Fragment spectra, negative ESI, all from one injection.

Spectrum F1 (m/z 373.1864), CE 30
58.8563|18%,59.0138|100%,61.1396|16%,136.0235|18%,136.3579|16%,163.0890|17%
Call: Tentative composition C18H29O8-. Retention time: 1695 s.
Fragment ions: 59.0138 C2H3O2-

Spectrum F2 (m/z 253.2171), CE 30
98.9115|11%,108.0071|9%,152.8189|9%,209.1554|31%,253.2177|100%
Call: Ion C16H29O2-, likely [M-H]- of C16H30O2; structure open. Retention time: 1695 s.
Fragment ions: 209.1554 C13H21O2- loss of C3H8 | 253.2177 C16H29O2- (precursor)

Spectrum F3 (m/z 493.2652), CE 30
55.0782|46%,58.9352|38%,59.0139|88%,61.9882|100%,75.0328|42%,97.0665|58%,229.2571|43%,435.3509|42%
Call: Tentative composition C23H41O11-. Another ion of the same compound would help confirm this. Much of the strong signal is not assigned to this ion. The spectrum may be mixed. Retention time: 1695 s.

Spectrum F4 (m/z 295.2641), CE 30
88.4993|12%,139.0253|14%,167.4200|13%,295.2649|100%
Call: Tentative composition C19H35O2-. This scan alone may not settle the call. Retention time: 1695 s.

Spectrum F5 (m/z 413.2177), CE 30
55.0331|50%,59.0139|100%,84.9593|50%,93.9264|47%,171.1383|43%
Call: Tentative composition C21H33O8-. This scan alone may not settle the call. Much of the strong signal is not assigned to this ion. The spectrum may be mixed. Retention time: 1696 s.

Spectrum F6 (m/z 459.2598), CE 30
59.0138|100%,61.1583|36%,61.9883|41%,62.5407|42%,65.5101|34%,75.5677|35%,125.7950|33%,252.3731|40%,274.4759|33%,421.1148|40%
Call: Tentative composition C23H39O9-. This scan alone may not settle the call. Much of the strong signal is not assigned to this ion. The spectrum may be mixed. Retention time: 1695 s.

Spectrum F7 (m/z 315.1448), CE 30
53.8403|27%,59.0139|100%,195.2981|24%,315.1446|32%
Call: Tentative composition C15H23O7-. This scan alone may not settle the call. Retention time: 1695 s.
Fragment ions: 59.0139 C2H3O2- | 315.1446 C15H23O7- (precursor)

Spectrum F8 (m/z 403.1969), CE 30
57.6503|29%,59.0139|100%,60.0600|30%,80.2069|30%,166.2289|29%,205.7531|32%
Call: Tentative composition C19H31O9-. This scan alone may not settle the call. Much of the strong signal is not assigned to this ion. Retention time: 1696 s.

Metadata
Sample origin: Caenorhabditis elegans
Acquired on: Thermo Orbitrap ID-X Tribrid
Material: whole worms (day 1 adults)
Method: negative mode lipidomics, C18
Time: day 1 adult
Medium: NGM plates with OP50, 51 mM NaCl
Genotype: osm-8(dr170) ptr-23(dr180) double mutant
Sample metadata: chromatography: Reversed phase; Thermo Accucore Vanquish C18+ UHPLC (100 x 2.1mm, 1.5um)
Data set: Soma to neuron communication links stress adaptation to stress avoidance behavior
